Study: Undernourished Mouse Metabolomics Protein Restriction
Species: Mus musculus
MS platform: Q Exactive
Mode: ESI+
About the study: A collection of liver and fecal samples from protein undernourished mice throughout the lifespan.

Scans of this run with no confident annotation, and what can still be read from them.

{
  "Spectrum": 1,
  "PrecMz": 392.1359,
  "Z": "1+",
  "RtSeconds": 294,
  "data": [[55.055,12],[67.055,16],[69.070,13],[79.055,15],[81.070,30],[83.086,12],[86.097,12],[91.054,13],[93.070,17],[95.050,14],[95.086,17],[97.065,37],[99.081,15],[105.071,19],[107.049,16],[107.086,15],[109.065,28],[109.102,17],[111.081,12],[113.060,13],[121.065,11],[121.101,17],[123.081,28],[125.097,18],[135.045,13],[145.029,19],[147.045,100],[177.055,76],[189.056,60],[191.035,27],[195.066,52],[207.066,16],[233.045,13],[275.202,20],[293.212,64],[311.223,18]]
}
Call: C19H22NO8+; most likely C19H18O8 as [M+NH4]+. No structure assigned. Estimated probability 0.86.
Peak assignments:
- m/z 55.055 C4H7+
- m/z 67.055 C5H7+
- m/z 69.070 C5H9+
- m/z 79.055 C6H7+
- m/z 81.070 C6H9+
- m/z 83.086 C6H11+
- m/z 91.054 C7H7+
- m/z 93.070 C7H9+
- m/z 95.050 C6H7O+
- m/z 95.086 C7H11+
- m/z 97.065 C6H9O+
- m/z 99.081 C6H11O+
- m/z 105.071 C8H9+
- m/z 107.049 C7H7O+
- m/z 107.086 C8H11+
- m/z 109.065 C7H9O+
- m/z 109.102 C8H13+
- m/z 111.081 C7H11O+
- m/z 113.060 C6H9O2+
- m/z 121.065 C8H9O+
- m/z 121.101 C9H13+
- m/z 123.081 C8H11O+
- m/z 125.097 C8H13O+
- m/z 135.045 C8H7O2+
- m/z 145.029 C9H5O2+
- m/z 147.045 C9H7O2+
- m/z 177.055 C10H9O3+
- m/z 189.056 C11H9O3+
- m/z 191.035 C10H7O4+
- m/z 195.066 C10H11O4+ loss of C9H11NO4
- m/z 207.066 C11H11O4+ loss of C8H11NO4
- m/z 233.045 C12H9O5+ loss of C7H13NO3

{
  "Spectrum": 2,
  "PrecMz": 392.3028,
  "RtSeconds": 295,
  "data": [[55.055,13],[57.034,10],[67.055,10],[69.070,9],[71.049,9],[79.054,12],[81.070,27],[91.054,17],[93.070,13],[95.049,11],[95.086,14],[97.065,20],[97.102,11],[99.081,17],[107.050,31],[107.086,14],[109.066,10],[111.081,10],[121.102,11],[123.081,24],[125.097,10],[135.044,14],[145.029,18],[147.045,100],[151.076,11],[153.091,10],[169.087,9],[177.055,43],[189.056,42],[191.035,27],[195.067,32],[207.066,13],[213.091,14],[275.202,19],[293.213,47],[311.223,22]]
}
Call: Small ions: 121.102 C9H13+, 109.066 C7H9O+, 107.086 C8H11+, 107.050 C7H7O+, 97.102 C7H13+, 97.065 C6H9O+, 95.086 C7H11+, 93.070 C7H9+, 91.054 C7H7+, 81.070 C6H9+, 79.054 C6H7+, 71.049 C4H7O+, 69.070 C5H9+, 67.055 C5H7+, 57.034 C3H5O+, 55.055 C4H7+. No confident formula. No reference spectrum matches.

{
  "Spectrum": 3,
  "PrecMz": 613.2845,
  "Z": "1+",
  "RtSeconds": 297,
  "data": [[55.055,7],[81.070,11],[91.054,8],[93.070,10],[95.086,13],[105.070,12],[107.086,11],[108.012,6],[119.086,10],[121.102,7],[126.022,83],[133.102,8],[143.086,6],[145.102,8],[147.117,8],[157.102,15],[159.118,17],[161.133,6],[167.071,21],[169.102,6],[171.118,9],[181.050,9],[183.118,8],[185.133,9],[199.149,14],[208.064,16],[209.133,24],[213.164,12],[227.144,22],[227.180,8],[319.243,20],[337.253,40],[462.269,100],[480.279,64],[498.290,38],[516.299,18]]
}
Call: [M+NH4]+ of C26H45NO10S2; a weak lead is 3-Sulfocholyltaurine, CC(CCC(=O)NCCS(=O)(=O)O)C1CCC2C3C(O)CC4CC(OS(=O)(=O)O)CCC4(C)C3CC(O)C12C or something close to it. Likely class: Steroids and steroid derivatives. Estimated probability 0.52.
Peak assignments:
- m/z 55.055 C4H7+
- m/z 81.070 C6H9+
- m/z 91.054 C7H7+
- m/z 93.070 C7H9+
- m/z 95.086 C7H11+
- m/z 105.070 C8H9+
- m/z 107.086 C8H11+
- m/z 108.012 C2H6NO2S+
- m/z 119.086 C9H11+
- m/z 121.102 C9H13+
- m/z 126.022 C2H8NO3S+
- m/z 133.102 C10H13+
- m/z 143.086 C11H11+
- m/z 145.102 C11H13+
- m/z 147.117 C11H15+
- m/z 157.102 C12H13+
- m/z 159.118 C12H15+
- m/z 161.133 C12H17+
- m/z 167.071 C9H11O3+
- m/z 169.102 C13H13+
- m/z 171.118 C13H15+
- m/z 181.050 C9H9O4+
- m/z 183.118 C14H15+
- m/z 185.133 C14H17+
- m/z 199.149 C15H19+
- m/z 208.064 C7H14NO4S+
- m/z 213.164 C16H21+
- m/z 227.144 C16H19O+
- m/z 227.180 C17H23+
Possible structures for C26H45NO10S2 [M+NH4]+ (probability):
- 3-Sulfocholyltaurine, CC(CCC(=O)NCCS(=O)(=O)O)C1CCC2C3C(O)CC4CC(OS(=O)(=O)O)CCC4(C)C3CC(O)C12C: 0.26
- CC(CCC(=O)NCCS(=O)(=O)O)C1CCC2C3C(OS(=O)(=O)O)CC4CC(O)CCC4(C)C3CC(O)C12C: 0.16
- not listed: 0.58
